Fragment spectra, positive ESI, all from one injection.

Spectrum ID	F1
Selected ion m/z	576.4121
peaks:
(89.056,7%)
(121.062,5%)
(133.082,8%)
(165.091,4%) "C10H13O2+"
(233.188,13%)
(277.217,10%) "C18H29O2+"
(447.259,3%) "C22H39O9+"
(559.384,31%) "C30H55O9+"
(560.389,6%)
(576.413,100%) "precursor"
Call: [M+NH4]+ of C30H54O9; best candidate, uncertain: Anapoe-X-114, CC(C)(C)CC(C)(C)c1ccc(OCCOCCOCCOCCOCCOCCOCCOCCO)cc1. Likely class: Benzene and substituted derivatives. Observed at 8.1 min.
Chance of each structure for C30H54O9 [M+NH4]+: Anapoe-X-114, CC(C)(C)CC(C)(C)c1ccc(OCCOCCOCCOCCOCCOCCOCCOCCO)cc1 (0.56) | CCCCCCCCc1ccc(OCCOCCOCCOCCOCCOCCOCCOCCO)cc1 (0.04) | not listed (0.40)

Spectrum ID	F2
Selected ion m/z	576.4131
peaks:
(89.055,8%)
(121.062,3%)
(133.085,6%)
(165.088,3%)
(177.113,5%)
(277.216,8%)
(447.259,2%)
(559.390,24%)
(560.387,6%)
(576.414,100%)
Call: Best ion formula, uncertain: C30H58NO9+. This scan alone may not settle the call. Observed at 8.1 min.

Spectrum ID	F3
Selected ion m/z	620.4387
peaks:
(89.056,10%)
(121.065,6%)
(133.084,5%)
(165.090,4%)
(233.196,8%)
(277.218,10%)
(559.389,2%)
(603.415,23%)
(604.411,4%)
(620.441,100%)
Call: Best ion formula, uncertain: C32H62NO10+. Observed at 8.1 min.

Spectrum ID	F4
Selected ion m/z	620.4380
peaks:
(89.057,6%)
(133.084,14%)
(165.090,5%) "C10H13O2+"
(177.111,6%) "C8H17O4+"
(233.190,13%)
(277.215,8%) "C18H29O2+"
(278.218,5%)
(603.412,23%) "C32H59O10+"
(604.406,4%) "C31H58NO10+"
(620.436,100%) "precursor"
Call: [M+NH4]+ of C32H58O10; best candidate, uncertain: Igepal CA, CC(C)(C)CC(C)(C)c1ccc(OCCOCCOCCOCCOCCOCCOCCOCCOCCO)cc1. Likely class: Benzene and substituted derivatives. Observed at 8.0 min.
Chance of each structure for C32H58O10 [M+NH4]+: Igepal CA, CC(C)(C)CC(C)(C)c1ccc(OCCOCCOCCOCCOCCOCCOCCOCCOCCO)cc1 (0.56) | CCCCCCCCc1ccc(OCCOCCOCCOCCOCCOCCOCCOCCOCCO)cc1 (0.13) | not listed (0.31)

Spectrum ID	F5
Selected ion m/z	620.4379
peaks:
(89.055,4%)
(121.062,7%)
(133.084,8%)
(147.078,4%)
(177.113,5%) "C8H17O4+"
(233.190,20%)
(277.218,12%)
(603.412,18%) "C32H59O10+"
(604.418,7%)
(620.439,100%) "precursor"
Call: [M+NH4]+ of C32H58O10; best candidate, uncertain: Igepal CA, CC(C)(C)CC(C)(C)c1ccc(OCCOCCOCCOCCOCCOCCOCCOCCOCCO)cc1. Observed at 8.0 min.
Chance of each structure for C32H58O10 [M+NH4]+: Igepal CA, CC(C)(C)CC(C)(C)c1ccc(OCCOCCOCCOCCOCCOCCOCCOCCOCCO)cc1 (0.55) | CCCCCCCCc1ccc(OCCOCCOCCOCCOCCOCCOCCOCCOCCO)cc1 (0.13) | not listed (0.32)

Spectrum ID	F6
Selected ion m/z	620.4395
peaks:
(121.062,3%)
(133.084,18%)
(147.078,5%)
(165.092,5%) "C10H13O2+"
(233.191,11%)
(277.215,6%) "C18H29O2+"
(278.226,3%)
(603.413,21%) "C32H59O10+"
(604.407,4%) "C31H58NO10+"
(620.440,100%) "precursor"
Call: [M+NH4]+ of C32H58O10; best candidate, uncertain: Igepal CA, CC(C)(C)CC(C)(C)c1ccc(OCCOCCOCCOCCOCCOCCOCCOCCOCCO)cc1. Observed at 7.9 min.
Chance of each structure for C32H58O10 [M+NH4]+: Igepal CA, CC(C)(C)CC(C)(C)c1ccc(OCCOCCOCCOCCOCCOCCOCCOCCOCCO)cc1 (0.56) | CCCCCCCCc1ccc(OCCOCCOCCOCCOCCOCCOCCOCCOCCO)cc1 (0.13) | not listed (0.31)

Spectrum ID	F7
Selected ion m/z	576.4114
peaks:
(89.057,6%)
(133.082,5%)
(165.089,4%)
(177.110,4%) "C8H17O4+"
(277.217,6%) "C18H29O2+"
(321.245,3%)
(447.258,4%) "C22H39O9+"
(559.384,21%) "C30H55O9+"
(560.381,4%) "C29H54NO9+"
(576.412,100%) "precursor"
Call: [M+NH4]+ of C30H54O9; best candidate, uncertain: Anapoe-X-114, CC(C)(C)CC(C)(C)c1ccc(OCCOCCOCCOCCOCCOCCOCCOCCO)cc1. Observed at 8.1 min.
Chance of each structure for C30H54O9 [M+NH4]+: Anapoe-X-114, CC(C)(C)CC(C)(C)c1ccc(OCCOCCOCCOCCOCCOCCOCCOCCO)cc1 (0.55) | CCCCCCCCc1ccc(OCCOCCOCCOCCOCCOCCOCCOCCO)cc1 (0.04) | not listed (0.41)

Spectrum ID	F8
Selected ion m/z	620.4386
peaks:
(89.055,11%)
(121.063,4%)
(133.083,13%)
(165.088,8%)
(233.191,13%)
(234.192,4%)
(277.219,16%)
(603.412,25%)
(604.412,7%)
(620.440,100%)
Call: Composition C32H62NO10+; not identified further. This scan alone may not settle the call. Observed at 7.9 min.

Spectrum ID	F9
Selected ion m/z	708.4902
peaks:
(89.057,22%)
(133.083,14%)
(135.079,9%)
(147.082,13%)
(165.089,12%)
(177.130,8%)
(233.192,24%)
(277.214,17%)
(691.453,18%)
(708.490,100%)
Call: Composition C36H70NO12+; not identified further. This scan alone may not settle the call. Observed at 8.1 min.

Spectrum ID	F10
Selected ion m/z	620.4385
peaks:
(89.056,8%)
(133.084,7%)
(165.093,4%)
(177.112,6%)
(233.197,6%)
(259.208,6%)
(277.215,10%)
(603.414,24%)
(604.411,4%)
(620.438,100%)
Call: Best ion formula, uncertain: C32H62NO10+. Observed at 8.0 min.

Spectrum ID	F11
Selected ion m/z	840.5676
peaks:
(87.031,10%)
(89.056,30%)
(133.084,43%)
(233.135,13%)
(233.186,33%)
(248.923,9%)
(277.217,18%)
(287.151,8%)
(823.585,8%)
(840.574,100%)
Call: Composition C42H82NO15+; not identified further. This scan alone may not settle the call. Observed at 7.9 min.

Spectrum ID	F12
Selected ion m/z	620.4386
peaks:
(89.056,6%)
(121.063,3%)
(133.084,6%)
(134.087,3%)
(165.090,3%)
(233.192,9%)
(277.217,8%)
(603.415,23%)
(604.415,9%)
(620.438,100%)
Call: Composition C32H62NO10+; not identified further. This scan alone may not settle the call. Observed at 8.0 min.

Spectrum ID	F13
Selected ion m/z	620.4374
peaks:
(89.056,10%)
(133.084,13%)
(147.078,5%) "C10H11O+"
(165.091,5%) "C10H13O2+"
(233.194,11%)
(277.217,11%) "C18H29O2+"
(278.219,6%)
(321.242,5%) "C20H33O3+"
(603.412,21%) "C32H59O10+"
(620.439,100%) "precursor"
Call: [M+NH4]+ of C32H58O10; best candidate, uncertain: Igepal CA, CC(C)(C)CC(C)(C)c1ccc(OCCOCCOCCOCCOCCOCCOCCOCCOCCO)cc1. Likely class: Benzene and substituted derivatives. Observed at 8.1 min.
Chance of each structure for C32H58O10 [M+NH4]+: Igepal CA, CC(C)(C)CC(C)(C)c1ccc(OCCOCCOCCOCCOCCOCCOCCOCCOCCO)cc1 (0.56) | CCCCCCCCc1ccc(OCCOCCOCCOCCOCCOCCOCCOCCOCCO)cc1 (0.13) | not listed (0.31)

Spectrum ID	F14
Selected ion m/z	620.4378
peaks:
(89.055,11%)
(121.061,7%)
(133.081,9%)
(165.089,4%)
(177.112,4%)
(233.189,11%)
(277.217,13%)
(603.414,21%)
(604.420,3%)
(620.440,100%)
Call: Ion C32H62NO10+, likely [M+NH4]+ of C32H58O10; structure open. Observed at 8.0 min.

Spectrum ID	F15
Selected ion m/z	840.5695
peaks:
(89.055,17%)
(121.055,12%)
(133.086,16%)
(165.089,14%) "C10H13O2+"
(233.188,43%)
(277.214,22%) "C18H29O2+"
(353.250,11%) "C17H37O7+"
(380.830,12%)
(441.271,11%)
(840.561,100%) "precursor"
Call: Best ion formula, uncertain: C42H82NO15+. The call may need more than this one scan. Observed at 8.0 min.

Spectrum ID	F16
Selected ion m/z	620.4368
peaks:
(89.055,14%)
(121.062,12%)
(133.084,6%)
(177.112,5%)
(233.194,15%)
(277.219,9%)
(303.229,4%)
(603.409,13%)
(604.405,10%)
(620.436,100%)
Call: Composition C32H62NO10+; not identified further. This scan alone may not settle the call. Observed at 8.0 min.

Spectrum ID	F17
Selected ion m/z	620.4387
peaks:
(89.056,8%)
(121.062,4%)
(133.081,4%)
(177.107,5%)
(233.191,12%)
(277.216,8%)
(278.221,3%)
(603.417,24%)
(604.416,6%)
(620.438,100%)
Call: Composition C32H62NO10+; not identified further. This scan alone may not settle the call. Observed at 8.0 min.

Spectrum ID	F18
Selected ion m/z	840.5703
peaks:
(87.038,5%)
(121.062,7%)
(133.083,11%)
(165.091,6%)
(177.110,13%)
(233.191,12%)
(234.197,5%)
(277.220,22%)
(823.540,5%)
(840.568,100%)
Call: Best ion formula, uncertain: C42H82NO15+. The call may need more than this one scan. Observed at 7.9 min.

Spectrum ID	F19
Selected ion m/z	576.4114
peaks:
(89.057,4%)
(121.061,2%)
(133.084,6%)
(148.083,2%)
(165.090,5%) "C10H13O2+"
(233.190,8%)
(277.217,5%) "C18H29O2+ from *CCOCCOc1ccc(C(C)(C)CC(C)(C)C)cc1"
(559.387,21%) "C30H55O9+"
(560.387,8%)
(576.410,100%) "precursor"
Call: [M+NH4]+ of C30H54O9, probably Anapoe-X-114, CC(C)(C)CC(C)(C)c1ccc(OCCOCCOCCOCCOCCOCCOCCOCCO)cc1. Observed at 8.1 min.
Chance of each structure for C30H54O9 [M+NH4]+: Anapoe-X-114, CC(C)(C)CC(C)(C)c1ccc(OCCOCCOCCOCCOCCOCCOCCOCCO)cc1 (0.72) | CCCCCCCCc1ccc(OCCOCCOCCOCCOCCOCCOCCOCCO)cc1 (0.04) | not listed (0.24)

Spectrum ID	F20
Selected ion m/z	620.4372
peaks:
(89.056,10%)
(121.061,3%)
(133.085,9%)
(177.112,8%) "C8H17O4+"
(233.185,11%)
(277.215,10%) "C18H29O2+"
(278.224,3%)
(603.413,23%) "C32H59O10+"
(604.415,3%)
(620.438,100%) "precursor"
Call: [M+NH4]+ of C32H58O10; best candidate, uncertain: Igepal CA, CC(C)(C)CC(C)(C)c1ccc(OCCOCCOCCOCCOCCOCCOCCOCCOCCO)cc1. Likely class: Benzene and substituted derivatives. Observed at 8.1 min.
Chance of each structure for C32H58O10 [M+NH4]+: Igepal CA, CC(C)(C)CC(C)(C)c1ccc(OCCOCCOCCOCCOCCOCCOCCOCCOCCO)cc1 (0.56) | CCCCCCCCc1ccc(OCCOCCOCCOCCOCCOCCOCCOCCOCCO)cc1 (0.13) | not listed (0.31)

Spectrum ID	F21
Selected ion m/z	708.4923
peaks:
(89.055,20%)
(121.062,6%)
(133.084,17%)
(165.092,8%) "C10H13O2+"
(233.187,25%)
(277.216,28%) "C18H29O2+"
(278.223,6%)
(691.465,16%) "C36H67O12+"
(692.468,12%)
(708.490,100%) "precursor"
Call: Ion C36H70NO12+, likely [M+NH4]+ of C36H66O12; structure open. This scan alone may not settle the call. Observed at 8.1 min.
Chance of each structure for C36H66O12 [M+NH4]+: Octoxynol-11, CC(C)(C)CC(C)(C)c1ccc(OCCOCCOCCOCCOCCOCCOCCOCCOCCOCCOCCO)cc1 (0.20) | CCCCCCCCc1ccc(OCCOCCOCCOCCOCCOCCOCCOCCOCCOCCOCCO)cc1 (0.12) | not listed (0.68)

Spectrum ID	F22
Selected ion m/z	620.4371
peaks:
(89.056,11%)
(121.062,8%)
(133.086,16%)
(177.110,6%) "C8H17O4+"
(233.186,12%)
(277.217,21%) "C18H29O2+"
(278.218,5%)
(603.411,20%) "C32H59O10+"
(604.415,5%)
(620.436,100%) "precursor"
Call: [M+NH4]+ of C32H58O10; best candidate, uncertain: Igepal CA, CC(C)(C)CC(C)(C)c1ccc(OCCOCCOCCOCCOCCOCCOCCOCCOCCO)cc1. Likely class: Benzene and substituted derivatives. Observed at 8.0 min.
Chance of each structure for C32H58O10 [M+NH4]+: Igepal CA, CC(C)(C)CC(C)(C)c1ccc(OCCOCCOCCOCCOCCOCCOCCOCCOCCO)cc1 (0.56) | CCCCCCCCc1ccc(OCCOCCOCCOCCOCCOCCOCCOCCOCCO)cc1 (0.13) | not listed (0.31)

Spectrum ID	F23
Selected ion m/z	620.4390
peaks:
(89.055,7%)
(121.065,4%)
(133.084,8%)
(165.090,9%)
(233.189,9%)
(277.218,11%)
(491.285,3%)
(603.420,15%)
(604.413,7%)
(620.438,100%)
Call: Composition C32H62NO10+; not identified further. This scan alone may not settle the call. Observed at 8.1 min.

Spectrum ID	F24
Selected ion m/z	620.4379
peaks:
(89.056,14%)
(121.062,12%)
(133.085,16%)
(149.097,4%)
(165.090,8%) "C10H13O2+"
(233.189,23%)
(234.196,6%)
(277.219,16%)
(603.413,20%) "C32H59O10+"
(620.437,100%) "precursor"
Call: [M+NH4]+ of C32H58O10; best candidate, uncertain: Igepal CA, CC(C)(C)CC(C)(C)c1ccc(OCCOCCOCCOCCOCCOCCOCCOCCOCCO)cc1. Observed at 8.1 min.
Chance of each structure for C32H58O10 [M+NH4]+: Igepal CA, CC(C)(C)CC(C)(C)c1ccc(OCCOCCOCCOCCOCCOCCOCCOCCOCCO)cc1 (0.56) | CCCCCCCCc1ccc(OCCOCCOCCOCCOCCOCCOCCOCCOCCO)cc1 (0.13) | not listed (0.31)

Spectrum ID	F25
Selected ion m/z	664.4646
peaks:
(89.056,6%)
(133.084,8%)
(177.111,4%) "C8H17O4+"
(221.138,2%) "C10H21O5+"
(233.190,7%)
(277.219,5%)
(278.215,3%)
(647.435,16%) "C34H63O11+"
(648.435,3%) "C33H62NO11+"
(664.465,100%) "precursor"
Call: [M+NH4]+ of C34H62O11; best candidate, uncertain: Oxtoxynol-10, CC(C)(C)CC(C)(C)c1ccc(OCCOCCOCCOCCOCCOCCOCCOCCOCCOCCO)cc1. Observed at 8.1 min.
Chance of each structure for C34H62O11 [M+NH4]+: Oxtoxynol-10, CC(C)(C)CC(C)(C)c1ccc(OCCOCCOCCOCCOCCOCCOCCOCCOCCOCCO)cc1 (0.57) | CCCCCCCCc1ccc(OCCOCCOCCOCCOCCOCCOCCOCCOCCOCCO)cc1 (0.10) | CCCCCC(C)(C)c1ccc(OCCOCCOCCOCCOCCOCCOCCOCCOCCOCCO)cc1 (0.04) | not listed (0.29)

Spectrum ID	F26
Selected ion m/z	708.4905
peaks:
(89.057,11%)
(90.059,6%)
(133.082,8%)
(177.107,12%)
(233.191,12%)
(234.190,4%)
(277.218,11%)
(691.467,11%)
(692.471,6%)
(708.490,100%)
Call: Composition C36H70NO12+; not identified further. This scan alone may not settle the call. Observed at 8.1 min.

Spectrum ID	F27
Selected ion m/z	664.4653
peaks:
(89.055,9%)
(133.085,8%)
(177.111,5%) "C8H17O4+"
(209.119,3%)
(233.190,9%)
(234.190,3%)
(277.211,3%)
(647.441,6%)
(648.438,4%)
(664.467,100%) "precursor"
Call: Best ion formula, uncertain: C34H66NO11+. This scan alone may not settle the call. Observed at 8.1 min.

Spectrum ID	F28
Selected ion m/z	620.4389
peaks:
(89.055,13%)
(133.086,10%)
(165.089,6%)
(177.112,7%) "C8H17O4+"
(233.189,17%)
(277.214,11%) "C18H29O2+"
(278.217,4%)
(603.409,14%) "C32H59O10+"
(604.411,7%)
(620.438,100%) "precursor"
Call: [M+NH4]+ of C32H58O10; best candidate, uncertain: Igepal CA, CC(C)(C)CC(C)(C)c1ccc(OCCOCCOCCOCCOCCOCCOCCOCCOCCO)cc1. Observed at 8.0 min.
Chance of each structure for C32H58O10 [M+NH4]+: Igepal CA, CC(C)(C)CC(C)(C)c1ccc(OCCOCCOCCOCCOCCOCCOCCOCCOCCO)cc1 (0.55) | CCCCCCCCc1ccc(OCCOCCOCCOCCOCCOCCOCCOCCOCCO)cc1 (0.13) | not listed (0.32)

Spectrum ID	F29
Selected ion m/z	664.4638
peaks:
(89.056,18%)
(121.062,5%)
(133.083,6%)
(165.092,9%) "C10H13O2+"
(177.113,4%) "C8H17O4+"
(233.188,14%)
(277.217,10%) "C18H29O2+"
(647.435,14%) "C34H63O11+"
(648.435,6%)
(664.464,100%) "precursor"
Call: Composition C34H66NO11+; not identified further. Observed at 8.1 min.

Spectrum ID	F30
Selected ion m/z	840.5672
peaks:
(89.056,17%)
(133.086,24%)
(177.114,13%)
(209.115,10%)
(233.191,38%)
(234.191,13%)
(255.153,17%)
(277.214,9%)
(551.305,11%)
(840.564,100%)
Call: Best ion formula, uncertain: C42H82NO15+. The call may need more than this one scan. Observed at 8.1 min.

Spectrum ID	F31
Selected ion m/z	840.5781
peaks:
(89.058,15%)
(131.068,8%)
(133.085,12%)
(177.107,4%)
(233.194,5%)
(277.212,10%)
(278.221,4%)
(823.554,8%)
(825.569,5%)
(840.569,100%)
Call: Losses from the precursor: NH3 to 823.554. Small ions: 89.058 C4H9O2+. Observed at 7.9 min.

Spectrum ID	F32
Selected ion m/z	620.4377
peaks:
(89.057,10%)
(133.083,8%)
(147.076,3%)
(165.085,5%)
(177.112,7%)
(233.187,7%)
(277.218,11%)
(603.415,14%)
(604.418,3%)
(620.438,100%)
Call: Ion C32H62NO10+, likely [M+NH4]+ of C32H58O10; structure open. Observed at 8.0 min.

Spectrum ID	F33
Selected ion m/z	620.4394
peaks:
(89.055,11%)
(133.083,4%)
(165.092,4%) "C10H13O2+"
(177.114,4%)
(233.191,18%)
(277.216,10%) "C18H29O2+"
(321.232,3%)
(603.410,18%) "C32H59O10+"
(604.428,4%)
(620.440,100%) "precursor"
Call: Best ion formula, uncertain: C32H62NO10+. Observed at 7.9 min.

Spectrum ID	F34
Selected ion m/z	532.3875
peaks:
(89.056,14%)
(121.062,23%)
(133.084,13%)
(147.079,10%) "C10H11O+"
(165.093,13%)
(233.193,20%)
(277.219,13%)
(515.358,61%) "C28H51O8+"
(516.356,13%) "C27H50NO8+"
(532.387,100%) "precursor"
Call: Composition C28H54NO8+; not identified further. Likely class: Benzene and substituted derivatives. This scan alone may not settle the call. Observed at 8.1 min.

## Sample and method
Species: Citrus sinensis
Mass spectrometer: maXis 4G
Study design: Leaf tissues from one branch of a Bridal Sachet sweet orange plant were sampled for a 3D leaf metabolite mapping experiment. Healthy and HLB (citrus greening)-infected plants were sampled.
Run details: material: leaf; extract: ethanol (100%)
Study: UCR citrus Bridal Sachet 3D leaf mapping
Keywords: citrus, orange, HLB, greening, leaf
